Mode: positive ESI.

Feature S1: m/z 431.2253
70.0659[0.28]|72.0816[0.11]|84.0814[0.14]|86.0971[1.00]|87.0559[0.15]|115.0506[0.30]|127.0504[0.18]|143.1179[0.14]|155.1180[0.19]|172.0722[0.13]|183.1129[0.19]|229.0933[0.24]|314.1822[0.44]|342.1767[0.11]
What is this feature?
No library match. No formula scored well. By mass alone: 172.0722 C6H10N3O3+, 155.1180 C8H15N2O+, 143.1179 C7H15N2O+, 127.0504 C5H7N2O2+, 115.0506 C4H7N2O2+, 87.0559 C3H7N2O+, 86.0971 C5H12N+, 84.0814 C5H10N+. Energy setting: 27.5.

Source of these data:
Study organism: Cucurbita moschata
Instrument: Q Exactive
Title: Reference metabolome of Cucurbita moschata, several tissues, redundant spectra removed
